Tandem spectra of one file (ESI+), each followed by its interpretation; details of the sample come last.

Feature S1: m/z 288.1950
116.0733 (Intensität 23) / 147.0669 (Intensität 26) C9H9NO+• / 162.0599 (Intensität 18)
175.0629 (Intensität 239) C10H9NO2+• / 176.0662 (Intensität 58) / 186.0534 (Intensität 34)
187.0539 (Intensität 16) / 188.0685 (Intensität 56) C11H10NO2+ / 189.0719 (Intensität 25)
288.1951 (Intensität 999) C18H26NO2+ precursor
-> The ion is C18H26NO2+. Class: Quinolines and derivatives. A better scan would help confirm this. (p = 0.98). Retention time: 528 s.

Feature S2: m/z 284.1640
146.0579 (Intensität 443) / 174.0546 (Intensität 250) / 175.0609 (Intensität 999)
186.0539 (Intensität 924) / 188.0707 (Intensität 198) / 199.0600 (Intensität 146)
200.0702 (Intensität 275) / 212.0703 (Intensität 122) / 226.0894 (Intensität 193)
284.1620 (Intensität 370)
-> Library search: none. No confident formula. Retention time: 554 s.

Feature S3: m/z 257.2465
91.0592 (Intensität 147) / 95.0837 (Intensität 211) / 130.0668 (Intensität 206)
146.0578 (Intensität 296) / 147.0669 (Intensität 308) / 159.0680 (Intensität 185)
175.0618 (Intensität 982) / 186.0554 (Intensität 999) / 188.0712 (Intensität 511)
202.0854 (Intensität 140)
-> Best ion formula, uncertain: C16H33O2+. A better scan would help confirm this. Much of the strong signal is not assigned to this ion. Retention time: 536 s.

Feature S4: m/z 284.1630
146.0595 (Intensität 723) C9H8NO+ / 174.0538 (Intensität 738) C10H8NO2+ / 175.0614 (Intensität 897) C10H9NO2+•
186.0548 (Intensität 999) C11H8NO2+ (loss of C7H14) / 188.0690 (Intensität 540) C11H10NO2+ (loss of C7H12) / 199.0621 (Intensität 320) C12H9NO2+•
200.0694 (Intensität 184) C12H10NO2+ (loss of C6H12) / 212.0708 (Intensität 244) C13H10NO2+ (loss of C5H12) / 213.0763 (Intensität 191) C13H11NO2+•
284.1631 (Intensität 534) C18H22NO2+ precursor
-> Best ion formula, uncertain: C18H22NO2+. This spectrum alone may not be enough to confirm it. (p = 0.66). Retention time: 555 s.
Ranked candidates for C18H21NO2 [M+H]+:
  CCCCCC=CC=Cc1cc(=O)c2ccccc2n1O (in silico) (10%)
  other (90%)

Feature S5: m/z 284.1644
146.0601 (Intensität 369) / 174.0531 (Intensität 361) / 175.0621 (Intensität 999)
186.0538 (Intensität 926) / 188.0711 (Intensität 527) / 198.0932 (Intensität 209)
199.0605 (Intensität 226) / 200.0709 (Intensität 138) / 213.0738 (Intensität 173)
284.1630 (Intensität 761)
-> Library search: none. Formula candidates: C18H22NO2+ (score 0.79, explains 67%). If right, neutral C18H21NO2, [M+H]+. If C18H22NO2+: fragment formulas: 200.0709 C12H10NO2+, 188.0711 C11H10NO2+, 186.0538 C11H8NO2+, 174.0531 C10H8NO2+, 146.0601 C9H8NO+. Retention time: 519 s.

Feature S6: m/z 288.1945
146.0589 (Intensität 15) C9H8NO+ / 147.0642 (Intensität 38) / 160.0780 (Intensität 17)
175.0610 (Intensität 307) C10H9NO2+• / 176.0664 (Intensität 64) / 186.0548 (Intensität 43)
187.0583 (Intensität 15) / 188.0695 (Intensität 66) C11H10NO2+ / 189.0798 (Intensität 22)
288.1944 (Intensität 999) C18H26NO2+ precursor
-> The ion is C18H26NO2+. Class: Quinolines and derivatives. A better scan would help confirm this. (p = 0.98). Retention time: 531 s.

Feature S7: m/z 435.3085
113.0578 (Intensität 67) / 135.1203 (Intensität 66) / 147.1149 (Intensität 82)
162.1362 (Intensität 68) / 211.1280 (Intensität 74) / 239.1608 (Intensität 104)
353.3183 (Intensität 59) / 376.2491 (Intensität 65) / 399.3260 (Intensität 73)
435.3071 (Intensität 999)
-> Best ion formula, uncertain: C26H43O5+. Retention time: 537 s.

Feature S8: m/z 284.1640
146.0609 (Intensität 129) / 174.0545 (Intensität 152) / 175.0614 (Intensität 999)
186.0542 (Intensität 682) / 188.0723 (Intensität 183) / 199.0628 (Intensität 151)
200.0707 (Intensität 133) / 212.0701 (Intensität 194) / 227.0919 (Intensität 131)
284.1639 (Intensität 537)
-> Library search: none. Formula candidates: C18H22NO2+ (score 0.88, explains 61%). If right, neutral C18H21NO2, [M+H]+. If C18H22NO2+: assigned ions: 212.0701 C13H10NO2+, 200.0707 C12H10NO2+, 186.0542 C11H8NO2+, 174.0545 C10H8NO2+. Retention time: 527 s.

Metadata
Sample origin: Pseudomonas aeruginosa
MS platform: impact
Study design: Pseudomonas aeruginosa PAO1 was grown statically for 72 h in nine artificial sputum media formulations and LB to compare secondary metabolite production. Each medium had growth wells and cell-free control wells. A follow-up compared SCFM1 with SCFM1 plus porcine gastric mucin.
Porcine gastric mucin % w/v: 1
Strain: PAO1
Setting: static 24-well plate, 37 C
Medium: Cordwell artificial sputum medium
Time: 72 h
Data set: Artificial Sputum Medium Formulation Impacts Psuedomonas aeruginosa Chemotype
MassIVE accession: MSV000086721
